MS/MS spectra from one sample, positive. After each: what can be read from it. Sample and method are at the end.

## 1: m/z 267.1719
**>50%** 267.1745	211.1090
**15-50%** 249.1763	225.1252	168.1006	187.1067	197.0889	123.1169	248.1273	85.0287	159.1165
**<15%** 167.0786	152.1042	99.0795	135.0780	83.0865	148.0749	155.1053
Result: Ion formula probably C19H23O+. This scan alone may not settle the call. Elutes at 239 s.

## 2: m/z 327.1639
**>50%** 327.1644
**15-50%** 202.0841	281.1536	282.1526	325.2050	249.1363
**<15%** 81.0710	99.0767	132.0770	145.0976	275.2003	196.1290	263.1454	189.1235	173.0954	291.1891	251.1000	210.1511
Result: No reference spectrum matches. No confident formula. Precursor loses HCl to 291.1891, CH2O2 + H2O to 263.1454. Small ions: 81.0710 C6H9+. Elutes at 243 s.

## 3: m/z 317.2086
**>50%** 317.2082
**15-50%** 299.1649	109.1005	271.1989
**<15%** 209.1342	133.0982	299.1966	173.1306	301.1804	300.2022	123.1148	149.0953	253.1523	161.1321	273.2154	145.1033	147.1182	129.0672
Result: Ion formula probably C20H29O3+. Elutes at 245 s.

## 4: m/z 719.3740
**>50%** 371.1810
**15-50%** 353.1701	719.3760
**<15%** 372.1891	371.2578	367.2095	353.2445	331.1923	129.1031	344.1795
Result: Ion formula probably C40H56NaO10+. Likely class: Prenol lipids. Elutes at 250 s.
Assigned peaks: m/z 719.3760 C40H56NaO10+ precursor; m/z 331.1923 C20H27O4+

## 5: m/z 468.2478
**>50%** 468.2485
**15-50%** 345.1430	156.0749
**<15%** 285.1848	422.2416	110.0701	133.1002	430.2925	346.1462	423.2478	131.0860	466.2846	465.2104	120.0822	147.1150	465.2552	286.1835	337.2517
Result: Ion formula probably C26H34N3O5+. Elutes at 258 s.
Assigned peaks: m/z 468.2485 C26H34N3O5+ precursor; m/z 422.2416 C25H32N3O3+; m/z 337.2517 C24H33O+; m/z 285.1848 C19H25O2+; m/z 156.0749 C6H10N3O2+; m/z 147.1150 C11H15+; m/z 133.1002 C10H13+; m/z 131.0860 C10H11+; m/z 110.0701 C5H8N3+

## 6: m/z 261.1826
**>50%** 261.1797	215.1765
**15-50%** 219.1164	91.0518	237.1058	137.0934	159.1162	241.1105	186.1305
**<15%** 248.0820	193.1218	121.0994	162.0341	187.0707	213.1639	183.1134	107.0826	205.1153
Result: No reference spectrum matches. No confident formula. Precursor loses CH2O2 to 215.1765, C5H8 to 193.1218. Elutes at 259 s.

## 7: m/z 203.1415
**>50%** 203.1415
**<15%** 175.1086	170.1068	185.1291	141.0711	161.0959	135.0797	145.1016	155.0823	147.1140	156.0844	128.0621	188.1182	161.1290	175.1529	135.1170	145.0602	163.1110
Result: Ion formula probably C14H19O+. This scan alone may not settle the call. Elutes at 263 s.

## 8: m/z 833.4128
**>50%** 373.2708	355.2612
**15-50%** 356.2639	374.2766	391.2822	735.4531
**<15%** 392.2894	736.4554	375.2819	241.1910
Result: Ion C40H65O18+, likely [M+H]+ of C40H64O18; structure open. Elutes at 272 s.
Assigned peaks: m/z 391.2822 C24H39O4+; m/z 373.2708 C24H37O3+; m/z 355.2612 C24H35O2+

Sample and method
Organism or sample type: Mus musculus
MS platform: maXis
Preparation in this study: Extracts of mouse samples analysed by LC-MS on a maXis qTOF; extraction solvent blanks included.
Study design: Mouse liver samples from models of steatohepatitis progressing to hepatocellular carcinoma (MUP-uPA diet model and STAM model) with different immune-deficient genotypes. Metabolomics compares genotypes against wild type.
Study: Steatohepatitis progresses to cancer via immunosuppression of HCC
